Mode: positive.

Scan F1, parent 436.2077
58.066;209 = C3H8N+
72.081;116 = C4H10N+
86.097;34
90.096;27
98.061;115 = C5H8NO+
98.097;37
100.076;34
118.087;51 = C5H12NO2+
120.081;48 = C8H10N+
144.102;130 = C7H14NO2+
153.102;34
155.118;61 = C8H15N2O+
169.133;63 = C9H17N2O+
197.128;303 = C10H17N2O2+
199.108;62 = C9H15N2O3+
201.103;151 = C12H13N2O+
201.123;34
243.134;999 = C11H19N2O4+ (C10H11NO3 lost)
247.108;62 = C13H15N2O3+ (C8H15NO4 lost)
306.038;26
392.179;55
436.207;406 = C21H30N3O7+ (precursor)
Result: Likely formula C21H29N3O7 ([M+H]+, ion C21H30N3O7+). Retention time: 137 s.

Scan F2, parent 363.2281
71.086;24
86.097;83 = C5H12N+
88.040;57 = C3H6NO2+
98.097;31
121.065;31
136.076;120 = C8H10NO+
154.159;270 = C10H20N+
200.165;999 = C11H22NO2+ (C9H9NO2 lost)
204.139;50 = C13H18NO+ (C7H13NO3 lost)
250.144;25
363.228;186 = C20H31N2O4+ (precursor)
Result: Best ion formula, uncertain: C20H31N2O4+. Retention time: 155 s.

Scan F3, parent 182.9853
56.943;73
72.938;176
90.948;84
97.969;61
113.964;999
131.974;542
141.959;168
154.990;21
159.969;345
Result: Reads as inorganic or metal-containing ion. Retention time: 138 s.

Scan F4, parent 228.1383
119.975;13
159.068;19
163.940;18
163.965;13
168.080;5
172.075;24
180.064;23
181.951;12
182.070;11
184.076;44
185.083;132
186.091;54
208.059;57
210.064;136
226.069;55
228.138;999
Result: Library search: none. No confident formula. Precursor loses C3H6 to 186.091, C4H8 to 172.075. Low-mass fragments fit 172.075 C11H10NO+. Retention time: 159 s.

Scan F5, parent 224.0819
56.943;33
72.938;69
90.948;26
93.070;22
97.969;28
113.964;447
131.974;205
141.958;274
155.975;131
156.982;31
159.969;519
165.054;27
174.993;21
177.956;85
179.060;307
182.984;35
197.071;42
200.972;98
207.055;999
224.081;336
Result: Tentatively phenazine-1-carboxamide, NC(=O)c1cccc2nc3ccccc3nc12 (C13H9N3O, [M+H]+). Retention time: 141 s.

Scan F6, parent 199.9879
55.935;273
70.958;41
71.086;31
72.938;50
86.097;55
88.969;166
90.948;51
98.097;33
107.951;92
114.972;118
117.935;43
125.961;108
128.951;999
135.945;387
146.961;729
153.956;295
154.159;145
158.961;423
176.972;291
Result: Reads as inorganic or metal-containing ion. Retention time: 162 s.

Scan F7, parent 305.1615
113.060;73 = C6H9O2+ (C9H12N4O lost)
114.064;55
119.061;41 = C7H7N2+ (C8H14N2O3 lost)
148.087;24
164.082;862 = C8H10N3O+ (C7H11NO2 lost)
173.082;33
191.093;145 = C9H11N4O+ (C6H10O2 lost)
192.077;675 = C9H10N3O2+ (C6H11NO lost)
241.145;101 = C14H17N4+ (CH2O2 + H2O lost)
259.156;774 = C14H19N4O+ (CH2O2 lost)
261.171;101 = C14H21N4O+ (CO2 lost)
305.161;999 = C15H21N4O3+ (precursor)
Result: Best ion formula, uncertain: C15H21N4O3+. Retention time: 139 s.

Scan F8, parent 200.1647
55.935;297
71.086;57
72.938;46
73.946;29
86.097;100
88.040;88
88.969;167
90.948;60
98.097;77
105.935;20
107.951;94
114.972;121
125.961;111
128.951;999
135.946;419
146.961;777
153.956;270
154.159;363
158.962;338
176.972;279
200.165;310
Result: Best ion formula, uncertain: C11H22NO2+. Some main peaks are unassigned, so the spectrum may be mixed. Retention time: 164 s.

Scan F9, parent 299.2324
72.082;84 = C4H10N+
84.081;20
86.097;201 = C5H12N+
140.143;390 = C9H18N+ (C7H13NO3 lost)
144.102;21
154.159;188 = C10H20N+ (C6H11NO3 lost)
186.149;999 = C10H20NO2+ (C6H11NO lost)
200.164;827 = C11H22NO2+ (C5H9NO lost)
299.233;167 = C16H31N2O3+ (precursor)
Result: Best ion formula, uncertain: C16H31N2O3+. The call may need more than this one scan. Retention time: 160 s.

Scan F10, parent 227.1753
69.071;46 = C5H9+ (C7H14N2O2 lost)
72.045;27
86.097;999 = C5H12N+ (C7H11NO2 lost)
90.977;23
98.097;31
114.092;132 = C6H12NO+ (C6H11NO lost)
154.159;238 = C10H20N+ (C2H3NO2 lost)
181.133;35
182.154;140 = C11H20NO+ (CH3NO lost)
199.180;157 = C11H23N2O+ (CO lost)
227.175;513 = C12H23N2O2+ (precursor)
Result: [M+H]+ of C12H22N2O2; a weak lead is Cyclo(L-leucyl-leucyl), CC(C)CC1NC(=O)C(CC(C)C)NC1=O or something close to it. Retention time: 130 s.
Chance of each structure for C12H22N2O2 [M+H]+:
Cyclo(L-leucyl-leucyl), CC(C)CC1NC(=O)C(CC(C)C)NC1=O (51%)
Cyclo-(Leu-Ile), CCC(C)C1N=C(O)C(CC(C)C)N=C1O (4%)
other (45%)

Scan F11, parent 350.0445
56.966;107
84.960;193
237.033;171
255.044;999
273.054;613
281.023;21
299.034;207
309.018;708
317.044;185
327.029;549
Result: Probably not a sample metabolite as such: iron adduct ion, FeC15H18O6+. Retention time: 159 s.

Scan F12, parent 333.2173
70.066;23
84.081;180 = C5H10N+
140.143;999 = C9H18N+ (C10H11NO3 lost)
333.216;485 = C19H29N2O3+ (precursor)
Result: [M+H]+ of C19H28N2O3; a weak lead is CCCCCN1CCCC1C(=O)NC(Cc1ccccc1)C(=O)O or something close to it. Retention time: 131 s.
Chance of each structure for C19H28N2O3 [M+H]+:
CCCCCN1CCCC1C(=O)NC(Cc1ccccc1)C(=O)O (51%)
other (49%)

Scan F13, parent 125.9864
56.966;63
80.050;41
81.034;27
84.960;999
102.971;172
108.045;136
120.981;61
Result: Probably not a sample metabolite as such: calcium adduct ion, CaC3H4NO2+. Retention time: 152 s.

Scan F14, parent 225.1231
69.071;34
86.097;806 = C5H12N+ (C6H5NO3 lost)
94.029;842 = C5H4NO+ (C6H13NO2 lost)
101.950;21
108.045;24
113.964;24
132.102;61 = C6H14NO2+ (C5H3NO lost)
159.969;21
179.060;269
179.118;261 = C10H15N2O+ (CH2O2 lost)
197.071;32
207.055;999
Result: Ion formula C11H17N2O3+; adduct and structure open. Retention time: 133 s.

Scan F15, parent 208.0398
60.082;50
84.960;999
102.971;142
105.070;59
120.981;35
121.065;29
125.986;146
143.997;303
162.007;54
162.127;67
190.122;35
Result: Probably not a sample metabolite as such: calcium adduct ion, CaC7H10N3O2+. Retention time: 133 s.

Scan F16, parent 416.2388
58.066;217 = C3H8N+
70.066;60 = C4H8N+
72.082;131 = C4H10N+
86.097;94 = C5H12N+
112.076;172 = C6H10NO+
112.112;50 = C7H14N+
118.086;45 = C5H12NO2+
144.102;79 = C7H14NO2+
155.118;79 = C8H15N2O+
158.118;52 = C8H16NO2+
167.118;94 = C9H15N2O+
181.133;62 = C10H17N2O+
183.149;76 = C10H19N2O+
201.123;53 = C9H17N2O3+
211.144;207 = C11H19N2O2+
213.123;66 = C10H17N2O3+
225.160;92 = C12H21N2O2+ (C7H13NO5 lost)
227.139;51 = C11H19N2O3+ (C8H15NO4 lost)
257.149;999 = C12H21N2O4+ (C7H13NO3 lost)
271.165;531 = C13H23N2O4+ (C6H11NO3 lost)
372.211;43
416.238;606 = C19H34N3O7+ (precursor)
Result: Likely formula C19H33N3O7 ([M+H]+, ion C19H34N3O7+). Retention time: 145 s.

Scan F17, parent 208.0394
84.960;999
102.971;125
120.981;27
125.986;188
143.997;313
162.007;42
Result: Probably not a sample metabolite as such: calcium adduct ion, CaC7H10N3O2+. Retention time: 164 s.

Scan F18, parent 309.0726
70.066;83 = C4H8N+
70.996;118 = C3H3S+
73.011;41 = C3H5S+
82.066;51 = C5H8N+
94.066;54 = C6H8N+
95.073;37
97.011;25
99.027;26
100.022;79 = C4H6NS+
104.050;49 = C7H6N+
121.011;23
128.053;556 = C6H10NS+ (C8H7NO2S lost)
144.048;58 = C6H10NOS+ (C8H7NOS lost)
146.027;258 = C5H8NO2S+ (C9H9NS lost)
164.053;34
172.043;914 = C7H10NO2S+ (C7H7NS lost)
174.037;806 = C10H8NS+ (C4H9NO2S lost)
176.053;31
206.009;34
206.030;45 = C7H12NO2S2+ (C7H5N lost)
208.024;30
309.072;999 = C14H17N2O2S2+ (precursor)
Result: Tentatively CN1C(C(=O)O)CSC1C1CSC(c2ccccc2)=N1 (C14H16N2O2S2, [M+H]+). Retention time: 149 s.
Chance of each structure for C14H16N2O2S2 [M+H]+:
CN1C(C(=O)O)CSC1C1CSC(c2ccccc2)=N1 (60%)
other (40%)

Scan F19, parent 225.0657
113.964;13
121.048;18
179.035;12
179.060;142 = C12H7N2+ (CH2O2 lost)
197.071;17
207.055;426 = C13H7N2O+ (H2O lost)
207.149;13
208.058;13
225.065;999 = C13H9N2O2+ (precursor)
Result: [M+H]+ of C13H8N2O2, probably phenazine-1-carboxylic acid, O=C(O)c1cccc2nc3ccccc3nc12. Likely class: Diazanaphthalenes. Retention time: 151 s.
Chance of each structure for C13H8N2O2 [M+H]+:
phenazine-1-carboxylic acid, O=C(O)c1cccc2nc3ccccc3nc12 (89%)
other (11%)

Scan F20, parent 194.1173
58.066;159 = C3H8N+ (C8H8O2 lost)
107.049;30 = C7H7O+ (C4H9NO lost)
135.044;565 = C8H7O2+ (C3H9N lost)
170.957;19
194.117;999 = C11H16NO2+ (precursor)
Result: Tentatively (4-carboxyphenyl)methyl-trimethylazanium, C[N+](C)(C)Cc1ccc(C(=O)O)cc1 (C11H16NO2, [M]+). Retention time: 148 s.
Chance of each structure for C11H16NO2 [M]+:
(4-carboxyphenyl)methyl-trimethylazanium, C[N+](C)(C)Cc1ccc(C(=O)O)cc1 (58%)
(3-carboxyphenyl)methyl-trimethylazanium, C[N+](C)(C)Cc1cccc(C(=O)O)c1 (6%)
other (36%)

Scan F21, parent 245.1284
70.066;128 = C4H8N+ (C10H9NO2 lost)
84.961;10
86.097;166 = C5H12N+ (C9H5NO2 lost)
98.060;19 = C5H8NO+ (C9H9NO lost)
107.049;10
120.081;98 = C8H10N+ (C6H7NO2 lost)
132.937;9
134.060;16 = C8H8NO+ (C6H9NO lost)
154.074;33
162.973;11
172.112;9
175.087;9
180.983;10
181.097;80 = C9H13N2O2+ (C5H4 lost)
189.066;16 = C10H9N2O2+ (C4H8 lost)
202.074;95 = C11H10N2O2+•
203.081;364 = C11H11N2O2+ (C3H6 lost)
217.133;19 = C13H17N2O+ (CO lost)
245.128;999 = C14H17N2O2+ (precursor)
Result: [M+H]+ of C14H16N2O2; a weak lead is cyclo(L-Phe-D-Pro), O=C1NC(Cc2ccccc2)C(=O)N2CCCC12 or something close to it. Retention time: 151 s.
Chance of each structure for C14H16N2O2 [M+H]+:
cyclo(L-Phe-D-Pro), O=C1NC(Cc2ccccc2)C(=O)N2CCCC12 (53%)
3-benzylidene-6-propan-2-ylpiperazine-2,5-dione, CC(C)C1NC(=O)C(=Cc2ccccc2)NC1=O (18%)
other (29%)

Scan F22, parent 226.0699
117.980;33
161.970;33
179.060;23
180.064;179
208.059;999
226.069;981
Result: Best ion formula, uncertain: C13H9N2O2+. What was isolated is the M+1 isotope of that ion. Retention time: 163 s.

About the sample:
Sample origin: Pseudomonas aeruginosa
MS platform: Q Exactive Focus
Preparation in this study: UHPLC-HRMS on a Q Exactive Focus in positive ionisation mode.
Genotype: wild type
Method: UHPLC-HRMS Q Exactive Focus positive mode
Strain: PA14
Data set: PA M1 PA14 dataset workshop material
Accession: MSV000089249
